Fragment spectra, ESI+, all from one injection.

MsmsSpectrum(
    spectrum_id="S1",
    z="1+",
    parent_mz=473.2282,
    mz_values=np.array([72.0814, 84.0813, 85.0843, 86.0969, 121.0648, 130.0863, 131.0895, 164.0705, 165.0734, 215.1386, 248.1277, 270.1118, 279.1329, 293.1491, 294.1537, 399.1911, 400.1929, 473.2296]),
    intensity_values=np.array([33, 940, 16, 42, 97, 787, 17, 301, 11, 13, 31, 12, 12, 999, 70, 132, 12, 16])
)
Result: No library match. Formula: undetermined. Small ions: 130.0863 C6H12NO2+, 121.0648 C8H9O+, 84.0813 C5H10N+. Commonly read as 84.0813 (lysine or pipecolate immonium), though other structures fit. Retention 186 s.

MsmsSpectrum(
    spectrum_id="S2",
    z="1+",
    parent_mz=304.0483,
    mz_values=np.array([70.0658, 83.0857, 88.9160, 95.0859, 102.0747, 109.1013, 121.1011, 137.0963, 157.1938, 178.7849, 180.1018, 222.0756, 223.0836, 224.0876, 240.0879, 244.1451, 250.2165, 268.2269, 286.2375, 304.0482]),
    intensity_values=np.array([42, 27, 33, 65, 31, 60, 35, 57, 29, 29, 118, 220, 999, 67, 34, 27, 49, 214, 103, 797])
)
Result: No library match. Formula: undetermined. Small ions: 137.0963 C9H13O+, 109.1013 C8H13+, 95.0859 C7H11+. Retention 185 s.

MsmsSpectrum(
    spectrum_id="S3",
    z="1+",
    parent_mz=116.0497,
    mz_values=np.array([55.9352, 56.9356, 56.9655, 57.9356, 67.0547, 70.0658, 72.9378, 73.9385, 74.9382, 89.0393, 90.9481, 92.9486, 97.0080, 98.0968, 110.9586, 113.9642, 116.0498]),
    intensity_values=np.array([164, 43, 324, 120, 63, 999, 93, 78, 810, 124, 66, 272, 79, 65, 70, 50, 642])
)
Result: Ion formula probably C8H6N+. May be an in-source fragment. Much of the strong signal is not assigned to this ion. Retention 184 s.

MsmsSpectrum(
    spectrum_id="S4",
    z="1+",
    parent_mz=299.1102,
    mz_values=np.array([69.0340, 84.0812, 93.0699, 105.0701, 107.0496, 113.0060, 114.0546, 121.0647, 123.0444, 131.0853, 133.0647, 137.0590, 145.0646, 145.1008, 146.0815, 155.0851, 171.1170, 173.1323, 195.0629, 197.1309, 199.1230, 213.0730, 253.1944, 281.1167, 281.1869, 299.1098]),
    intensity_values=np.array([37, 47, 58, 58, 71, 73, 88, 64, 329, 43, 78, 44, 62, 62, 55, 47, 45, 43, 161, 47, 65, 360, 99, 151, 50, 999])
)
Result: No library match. Formula: undetermined. Losses from the precursor: C6H10O5 to 137.0590. Small ions: 133.0647 C9H9O+, 123.0444 C7H7O2+, 114.0546 C5H8NO2+. Retention 186 s.

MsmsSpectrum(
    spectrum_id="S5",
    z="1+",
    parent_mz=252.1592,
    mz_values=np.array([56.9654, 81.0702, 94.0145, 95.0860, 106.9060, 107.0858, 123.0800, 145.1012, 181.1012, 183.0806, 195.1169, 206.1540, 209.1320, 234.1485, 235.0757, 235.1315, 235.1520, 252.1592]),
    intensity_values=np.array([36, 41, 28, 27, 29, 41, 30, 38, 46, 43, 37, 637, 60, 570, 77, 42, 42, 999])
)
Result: Peaks explained: 234.1485 C14H20NO2+, 206.1540 C13H20NO+, 181.1012 C14H13+. Ion C14H22NO3+, likely [M+H]+ of C14H21NO3; structure open. Retention 183 s.
Candidates for C14H21NO3 [M+H]+, with the chance of each: CC(C)CC(NCCc1ccc(O)cc1)C(=O)O 10%; 8-(5-hydroxy-6-methyl-2-pyridinyl)octanoic acid, Cc1nc(CCCCCCCC(=O)O)ccc1O 6%; 2-[(2-hydroxy-2-phenylethyl)amino]-4-methylpentanoic acid, CC(C)CC(NCC(O)c1ccccc1)C(=O)O 5%; not listed 79%

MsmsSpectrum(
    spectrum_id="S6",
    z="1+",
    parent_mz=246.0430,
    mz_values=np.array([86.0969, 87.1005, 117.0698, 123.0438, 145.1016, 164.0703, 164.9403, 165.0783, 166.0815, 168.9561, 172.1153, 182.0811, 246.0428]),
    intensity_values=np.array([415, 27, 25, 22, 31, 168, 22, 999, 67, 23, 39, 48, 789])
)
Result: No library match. Tentative formulas, best first: C9H12NO5S+ 0.79. If right, neutral C9H11NO5S, [M+H]+. Assuming C9H12NO5S+: assigned ions: 182.0811 C9H12NO3+, 164.0703 C9H10NO2+. Retention 186 s.

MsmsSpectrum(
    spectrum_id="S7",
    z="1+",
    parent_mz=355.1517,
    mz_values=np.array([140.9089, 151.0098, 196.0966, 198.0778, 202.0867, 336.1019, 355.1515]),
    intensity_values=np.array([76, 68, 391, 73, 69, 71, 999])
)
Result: Ion formula C19H24NaO5+; adduct and structure open. Another ion of the same compound would help confirm this. Retention 186 s.

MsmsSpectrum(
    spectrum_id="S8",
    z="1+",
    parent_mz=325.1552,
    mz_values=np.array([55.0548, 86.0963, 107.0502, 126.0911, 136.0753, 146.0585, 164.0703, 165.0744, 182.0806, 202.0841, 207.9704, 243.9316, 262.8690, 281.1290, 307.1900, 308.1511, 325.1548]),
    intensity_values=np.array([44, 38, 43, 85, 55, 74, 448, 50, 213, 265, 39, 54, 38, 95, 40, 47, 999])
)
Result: Ion formula probably C19H21N2O3+. This scan alone may not settle the call. Retention 187 s.
Candidates for C19H20N2O3 [M+H]+, with the chance of each: O=C(CCc1ccc(O)cc1)NCCc1c[nH]c2ccc(O)cc12 41%; not listed 59%

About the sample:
Sample origin: Rattus norvegicus
Acquired on: Q Exactive
Preparation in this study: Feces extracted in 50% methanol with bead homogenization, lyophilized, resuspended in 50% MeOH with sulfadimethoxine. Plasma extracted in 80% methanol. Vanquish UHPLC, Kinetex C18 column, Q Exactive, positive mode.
Time: time point 2
Strain: Sprague Dawley
Material: feces
Latitude and longitude as deposited: 42.06 N, 87.67 W
Extract: methanol-water methanol-water (1:1)
Treatment: control diet
Method: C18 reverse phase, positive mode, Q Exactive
Title: ONR Primary - Stool and Plasma
